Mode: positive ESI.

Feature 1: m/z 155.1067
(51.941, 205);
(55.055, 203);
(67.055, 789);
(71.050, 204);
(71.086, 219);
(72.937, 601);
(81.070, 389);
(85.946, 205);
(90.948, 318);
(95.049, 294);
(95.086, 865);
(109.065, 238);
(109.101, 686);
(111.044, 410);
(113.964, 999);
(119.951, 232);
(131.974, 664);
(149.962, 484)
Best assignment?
Ion formula C9H15O2+; adduct and structure open. Estimated probability 1.00. Observed at 8.9 min.
Ranked candidates: 5-pentyl-3H-furan-2-one, CCCCCC1=CCC(=O)O1 as [M+H]+: 5%; 4-oxononanoic acid, CCCCCC(=O)CCC(=O)O as [M+H-H2O]+: 5%; not listed: 90%
Peak formulas, by exact mass: 111.044 = C6H7O2+ loss of C3H8; 109.101 = C8H13+ loss of CH2O2; 109.065 = C7H9O+ loss of C2H6O; 95.086 = C7H11+ loss of C2H4O2; 95.049 = C6H7O+ loss of C3H8O; 81.070 = C6H9+ loss of C3H6O2; 71.086 = C5H11+ loss of C4H4O2; 71.050 = C4H7O+ loss of C5H8O; 67.055 = C5H7+ loss of C4H8O2; 55.055 = C4H7+ loss of C5H8O2

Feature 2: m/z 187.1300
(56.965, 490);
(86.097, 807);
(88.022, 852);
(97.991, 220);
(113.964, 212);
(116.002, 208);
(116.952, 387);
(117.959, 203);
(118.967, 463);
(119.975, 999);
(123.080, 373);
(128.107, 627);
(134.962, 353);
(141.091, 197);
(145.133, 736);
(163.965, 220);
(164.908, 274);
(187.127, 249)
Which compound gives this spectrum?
No confident match or formula. Observed at 9.0 min.

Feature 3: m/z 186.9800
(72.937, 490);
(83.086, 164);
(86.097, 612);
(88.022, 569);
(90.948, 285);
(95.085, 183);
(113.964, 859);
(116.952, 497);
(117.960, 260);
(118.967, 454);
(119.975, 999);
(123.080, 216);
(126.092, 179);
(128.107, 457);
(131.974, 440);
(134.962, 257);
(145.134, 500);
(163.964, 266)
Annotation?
Reads as inorganic or metal-containing ion. Estimated probability 0.80. Observed at 8.9 min.

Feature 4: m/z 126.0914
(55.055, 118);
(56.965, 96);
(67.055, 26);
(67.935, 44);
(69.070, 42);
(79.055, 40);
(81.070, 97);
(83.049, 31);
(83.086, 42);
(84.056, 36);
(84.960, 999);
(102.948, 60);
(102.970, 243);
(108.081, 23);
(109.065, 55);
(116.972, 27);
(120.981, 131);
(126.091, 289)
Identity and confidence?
Ion formula C7H12NO+; adduct and structure open. Much of the strong signal is not assigned to this ion. Observed at 8.9 min.

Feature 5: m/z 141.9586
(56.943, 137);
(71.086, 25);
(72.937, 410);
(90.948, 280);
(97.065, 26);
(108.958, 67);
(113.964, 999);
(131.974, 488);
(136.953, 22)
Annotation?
Reads as inorganic or metal-containing ion. Estimated probability 0.80. Observed at 8.9 min.

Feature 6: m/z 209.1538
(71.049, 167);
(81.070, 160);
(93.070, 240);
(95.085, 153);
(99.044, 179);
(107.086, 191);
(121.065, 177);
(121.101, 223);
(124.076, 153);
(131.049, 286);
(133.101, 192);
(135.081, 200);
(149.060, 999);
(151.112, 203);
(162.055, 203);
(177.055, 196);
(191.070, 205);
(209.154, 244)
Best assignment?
Ion formula C13H21O2+; adduct and structure open. Estimated probability 0.99. Observed at 8.9 min.
Ranked candidates for C13H20O2 [M+H]+: CC(=O)C=CC12OC1(C)CCCC2(C)C: 25%; CC1CC=C2C(C)(C)CC(=O)CC2(C)O1: 4%; not listed: 71%
Peak formulas, by exact mass: 209.154 = precursor; 151.112 = C10H15O+ loss of C3H6O; 135.081 = C9H11O+ loss of C4H10O; 133.101 = C10H13+ loss of C3H8O2; 121.065 = C8H9O+ loss of C5H12O; 107.086 = C8H11+ loss of C5H10O2; 99.044 = C5H7O2+ loss of C8H14; 95.085 = C7H11+ loss of C6H10O2; 93.070 = C7H9+ loss of C6H12O2; 81.070 = C6H9+ loss of C7H12O2; 71.049 = C4H7O+ loss of C9H14O

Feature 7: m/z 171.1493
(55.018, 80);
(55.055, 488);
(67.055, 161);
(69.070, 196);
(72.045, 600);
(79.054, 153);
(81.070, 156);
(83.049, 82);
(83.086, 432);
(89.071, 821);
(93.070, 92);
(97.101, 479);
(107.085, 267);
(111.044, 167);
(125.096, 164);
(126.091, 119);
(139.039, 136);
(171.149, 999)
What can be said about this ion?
Tentatively 3-Cyclohexyl-1,1-dimethylurea, CN(C)C(=O)NC1CCCCC1 (C9H18N2O, [M+H]+). Estimated probability 0.55. Observed at 8.8 min.
Ranked candidates for C9H18N2O [M+H]+: 3-Cyclohexyl-1,1-dimethylurea, CN(C)C(=O)NC1CCCCC1: 55%; N,N,4,4,6-pentamethyl-5,6-dihydro-1,3-oxazin-2-amine, CC1CC(C)(C)N=C(N(C)C)O1: 4%; not listed: 41%
Peak formulas, by exact mass: 171.149 = precursor; 126.091 = C7H12NO+ loss of C2H7N; 125.096 = C8H13O+ loss of CH6N2; 107.085 = C8H11+ loss of CH8N2O; 97.101 = C7H13+ loss of C2H6N2O; 93.070 = C7H9+ loss of C2H10N2O; 89.071 = C3H9N2O+ loss of C6H10; 83.086 = C6H11+ loss of C3H8N2O; 83.049 = C5H7O+ loss of C4H12N2; 81.070 = C6H9+ loss of C3H10N2O; 79.054 = C6H7+ loss of C3H12N2O; 72.045 = C3H6NO+ loss of C6H13N; 69.070 = C5H9+ loss of C4H10N2O; 67.055 = C5H7+ loss of C4H12N2O; 55.055 = C4H7+ loss of C5H12N2O; 55.018 = C3H3O+ loss of C6H16N2

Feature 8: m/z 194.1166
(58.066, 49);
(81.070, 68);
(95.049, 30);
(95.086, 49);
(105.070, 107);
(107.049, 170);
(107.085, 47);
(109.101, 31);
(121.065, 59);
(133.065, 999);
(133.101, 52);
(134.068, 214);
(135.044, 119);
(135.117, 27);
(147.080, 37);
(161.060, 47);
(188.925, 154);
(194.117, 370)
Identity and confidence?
C11H16NO2+; most likely C11H12O2 as [M+NH4]+. No structure assigned. A better scan would help confirm this. Estimated probability 0.76. Observed at 8.9 min.
Peak formulas, by exact mass: 194.117 = precursor; 135.044 = C8H7O2+ loss of C3H9N; 133.101 = C10H13+ loss of CH3NO2; 133.065 = C9H9O+ loss of C2H7NO; 121.065 = C8H9O+ loss of C3H7NO; 107.085 = C8H11+ loss of C3H5NO2; 107.049 = C7H7O+ loss of C4H9NO; 105.070 = C8H9+ loss of C3H7NO2; 95.086 = C7H11+ loss of C4H5NO2; 81.070 = C6H9+ loss of C5H7NO2

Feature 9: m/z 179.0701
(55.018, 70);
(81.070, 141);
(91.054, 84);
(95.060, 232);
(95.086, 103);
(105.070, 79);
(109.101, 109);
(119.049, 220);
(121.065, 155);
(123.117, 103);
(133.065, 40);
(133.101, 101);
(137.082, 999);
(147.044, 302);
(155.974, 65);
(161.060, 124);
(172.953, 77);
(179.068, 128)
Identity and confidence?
Ion formula C10H11O3+; adduct and structure open. Much of the strong signal is not assigned to this ion. Observed at 8.9 min.

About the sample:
Sample origin: Homo sapiens
Instrument: Q Exactive
Preparation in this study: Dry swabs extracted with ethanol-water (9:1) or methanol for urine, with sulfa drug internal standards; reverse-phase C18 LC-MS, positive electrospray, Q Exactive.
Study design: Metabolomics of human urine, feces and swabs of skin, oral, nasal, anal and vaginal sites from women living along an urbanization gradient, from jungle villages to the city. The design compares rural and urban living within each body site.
Clinical group: healthy
Material: feces
Method: C18 positive ESI, Q Exactive
Extract: ethanol-water (9:1)
Title: Amerindians UrbanizationGradient
Tags: feces, urine, skin, urban
